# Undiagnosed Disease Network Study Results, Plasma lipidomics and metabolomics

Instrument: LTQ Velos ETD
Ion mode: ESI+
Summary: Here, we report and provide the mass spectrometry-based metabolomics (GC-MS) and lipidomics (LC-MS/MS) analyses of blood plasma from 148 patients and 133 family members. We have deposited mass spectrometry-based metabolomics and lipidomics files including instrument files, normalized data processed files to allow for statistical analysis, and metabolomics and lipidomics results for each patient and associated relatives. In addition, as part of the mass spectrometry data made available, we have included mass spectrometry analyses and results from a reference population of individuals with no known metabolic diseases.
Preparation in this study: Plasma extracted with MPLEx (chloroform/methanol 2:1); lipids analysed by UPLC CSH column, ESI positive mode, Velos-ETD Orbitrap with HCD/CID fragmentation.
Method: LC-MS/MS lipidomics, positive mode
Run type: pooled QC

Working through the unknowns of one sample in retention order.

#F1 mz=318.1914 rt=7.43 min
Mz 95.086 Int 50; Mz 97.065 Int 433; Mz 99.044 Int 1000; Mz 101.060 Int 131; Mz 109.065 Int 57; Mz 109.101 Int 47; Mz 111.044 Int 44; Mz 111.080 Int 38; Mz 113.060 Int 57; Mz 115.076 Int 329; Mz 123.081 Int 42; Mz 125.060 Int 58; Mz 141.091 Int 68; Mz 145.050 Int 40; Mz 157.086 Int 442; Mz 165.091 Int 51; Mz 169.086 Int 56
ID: Likely formula C15H24O6 ([M+NH4]+, ion C15H28NO6+). (p = 0.88).
Fragment ions: 95.086 C7H11+; 97.065 C6H9O+; 99.044 C5H7O2+; 101.060 C5H9O2+; 109.065 C7H9O+; 109.101 C8H13+; 111.044 C6H7O2+; 113.060 C6H9O2+; 115.076 C6H11O2+; 123.081 C8H11O+; 125.060 C7H9O2+; 141.091 C8H13O2+; 157.086 C8H13O3+; 165.091 C10H13O2+; 169.086 C9H13O3+
Structure candidates for C15H24O6 [M+NH4]+, most likely first: CC=COC1C(C2COC(C)(C)O2)OC2OC(C)(C)OC21 (11%); none of these (89%)

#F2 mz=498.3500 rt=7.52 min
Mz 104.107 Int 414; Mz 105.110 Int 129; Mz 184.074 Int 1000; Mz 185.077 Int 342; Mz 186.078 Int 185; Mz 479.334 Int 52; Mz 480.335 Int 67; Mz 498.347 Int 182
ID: Tentative composition C24H51NO7P+. What was isolated is the M+2 isotope of that ion. (p = 0.56)

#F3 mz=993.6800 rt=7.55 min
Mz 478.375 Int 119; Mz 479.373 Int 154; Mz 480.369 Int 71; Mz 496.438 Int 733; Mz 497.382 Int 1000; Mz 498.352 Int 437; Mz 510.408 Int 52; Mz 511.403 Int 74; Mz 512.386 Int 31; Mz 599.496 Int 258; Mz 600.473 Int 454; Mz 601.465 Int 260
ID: Tentative composition C48H101N2O14P2+. What was isolated is the M+2 isotope of that ion. (p = 0.84)

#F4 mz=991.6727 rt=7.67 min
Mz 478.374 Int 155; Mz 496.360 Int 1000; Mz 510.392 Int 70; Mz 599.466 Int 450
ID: Composition C48H101N2O14P2+; not identified further. This scan alone may not settle the call. (p = 0.97)

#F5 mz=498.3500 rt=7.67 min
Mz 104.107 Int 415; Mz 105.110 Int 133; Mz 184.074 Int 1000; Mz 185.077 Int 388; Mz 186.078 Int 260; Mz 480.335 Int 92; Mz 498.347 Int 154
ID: Tentative composition C24H51NO7P+. What was isolated is the M+2 isotope of that ion. (p = 0.60)

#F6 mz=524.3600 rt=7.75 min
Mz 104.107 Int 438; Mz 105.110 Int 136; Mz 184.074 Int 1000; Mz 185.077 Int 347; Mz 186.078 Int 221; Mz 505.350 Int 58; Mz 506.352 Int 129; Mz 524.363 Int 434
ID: Tentative composition C26H53NO7P+. What was isolated is the M+2 isotope of that ion. (p = 0.79)

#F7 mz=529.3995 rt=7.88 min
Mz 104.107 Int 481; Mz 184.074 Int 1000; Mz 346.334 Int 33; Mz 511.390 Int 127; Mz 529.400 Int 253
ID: Losses from the precursor: H2O to 511.390. Fragments with one fitting formula: 104.107 C5H14NO+. Often a marker: 104.107 (choline); isomers are possible. Tentative formulas, best first: C25H58N2O7P+ 0.28. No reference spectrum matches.

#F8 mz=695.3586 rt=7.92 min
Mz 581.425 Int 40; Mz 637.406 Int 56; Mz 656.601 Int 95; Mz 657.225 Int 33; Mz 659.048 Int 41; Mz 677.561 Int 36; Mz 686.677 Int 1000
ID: Tentative composition C35H57N2O8P2+. This ion alone may not settle the call. Some main peaks are unassigned, so the spectrum may be mixed.

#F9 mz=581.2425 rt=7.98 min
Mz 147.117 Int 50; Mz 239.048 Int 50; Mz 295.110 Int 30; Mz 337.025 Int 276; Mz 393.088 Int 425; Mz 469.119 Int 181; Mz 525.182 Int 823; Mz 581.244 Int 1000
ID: Losses from the precursor: C4H8 to 525.182. Fragments with one fitting formula: 147.117 C11H15+. Tentative formulas, best first: C23H42NaO15+ 0.11. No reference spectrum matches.

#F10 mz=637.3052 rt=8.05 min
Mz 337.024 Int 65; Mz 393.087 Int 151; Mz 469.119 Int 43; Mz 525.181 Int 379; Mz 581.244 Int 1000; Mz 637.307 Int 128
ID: Tentative composition C33H51O8P2+. This ion alone may not settle the call. (p = 0.69).
Fragment ions: 337.024 C11H15O8P2+; 393.087 C15H23O8P2+; 469.119 C21H27O8P2+; 525.181 C25H35O8P2+; 581.244 C29H43O8P2+; 637.307 precursor

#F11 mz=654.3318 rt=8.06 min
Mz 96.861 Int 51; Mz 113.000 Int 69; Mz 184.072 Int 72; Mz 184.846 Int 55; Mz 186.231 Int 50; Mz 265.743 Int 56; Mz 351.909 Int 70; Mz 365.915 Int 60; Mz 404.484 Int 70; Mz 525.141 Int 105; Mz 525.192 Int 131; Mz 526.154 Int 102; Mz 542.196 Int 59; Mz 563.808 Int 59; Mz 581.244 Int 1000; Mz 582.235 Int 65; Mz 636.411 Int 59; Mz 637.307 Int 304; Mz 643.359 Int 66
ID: Likely formula C33H50O8P2 ([M+NH4]+, ion C33H54NO8P2+). This scan alone may not settle the call. (p = 0.75).
Fragment ions: 113.000 CH6O4P+; 581.244 C29H43O8P2+; 637.307 C33H51O8P2+
Structure candidates for C33H50O8P2 [M+NH4]+, most likely first: CC(C)(C)c1ccc(OP2(=O)OCC3(CO2)COP(=O)(Oc2ccc(C(C)(C)C)cc2C(C)(C)C)OC3)c(C(C)(C)C)c1 (28%); none of these (72%)

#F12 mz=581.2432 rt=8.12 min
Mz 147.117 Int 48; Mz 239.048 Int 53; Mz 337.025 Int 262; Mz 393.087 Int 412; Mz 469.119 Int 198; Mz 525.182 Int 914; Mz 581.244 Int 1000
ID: Losses from the precursor: C4H8 to 525.182. Fragments with one fitting formula: 147.117 C11H15+. No confident formula. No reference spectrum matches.

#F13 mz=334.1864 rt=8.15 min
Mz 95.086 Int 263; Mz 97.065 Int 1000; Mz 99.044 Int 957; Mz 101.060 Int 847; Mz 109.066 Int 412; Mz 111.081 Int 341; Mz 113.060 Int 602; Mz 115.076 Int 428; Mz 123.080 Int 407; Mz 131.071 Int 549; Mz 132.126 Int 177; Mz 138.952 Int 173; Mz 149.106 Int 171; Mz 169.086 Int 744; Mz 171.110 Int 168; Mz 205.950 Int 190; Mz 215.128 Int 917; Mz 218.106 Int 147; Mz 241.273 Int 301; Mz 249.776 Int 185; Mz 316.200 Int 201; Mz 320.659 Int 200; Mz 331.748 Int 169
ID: Tentative composition C15H28NO7+. The call may need more than this one scan. (p = 0.82).
Fragment ions: 95.086 C7H11+; 97.065 C6H9O+; 99.044 C5H7O2+; 101.060 C5H9O2+; 109.066 C7H9O+; 111.081 C7H11O+; 113.060 C6H9O2+; 115.076 C6H11O2+; 123.080 C8H11O+; 131.071 C6H11O3+; 169.086 C9H13O3+; 215.128 C11H19O4+

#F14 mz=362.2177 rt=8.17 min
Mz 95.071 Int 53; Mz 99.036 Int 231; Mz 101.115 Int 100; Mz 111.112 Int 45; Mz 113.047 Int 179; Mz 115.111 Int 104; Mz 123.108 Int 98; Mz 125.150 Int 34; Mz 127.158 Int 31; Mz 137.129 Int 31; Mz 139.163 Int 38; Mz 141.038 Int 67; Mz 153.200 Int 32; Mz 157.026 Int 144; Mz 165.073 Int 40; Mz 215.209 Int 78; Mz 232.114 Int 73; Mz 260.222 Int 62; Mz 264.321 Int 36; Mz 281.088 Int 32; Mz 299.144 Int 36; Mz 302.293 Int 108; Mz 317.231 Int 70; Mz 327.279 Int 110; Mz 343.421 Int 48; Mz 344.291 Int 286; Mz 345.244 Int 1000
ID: Composition C17H32NO7+; not identified further. This scan alone may not settle the call.

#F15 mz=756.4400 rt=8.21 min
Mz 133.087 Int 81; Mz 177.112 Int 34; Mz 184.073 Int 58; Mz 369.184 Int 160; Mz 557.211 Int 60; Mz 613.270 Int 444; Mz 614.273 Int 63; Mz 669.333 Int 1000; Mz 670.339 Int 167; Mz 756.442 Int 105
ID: Fragments with one fitting formula: 133.087 C6H13O3+. Tentative formulas, best first: C35H66NO16+ 0.20. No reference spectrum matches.

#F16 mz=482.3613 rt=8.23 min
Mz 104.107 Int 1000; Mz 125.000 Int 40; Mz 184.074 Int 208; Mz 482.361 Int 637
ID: Probably LPC O-16:0, C24H52NO6P, as [M+H]+. (p = 0.84).
Fragment ions: 104.107 C5H14NO+; 125.000 C2H6O4P+; 184.074 C5H15NO4P+; 482.361 precursor
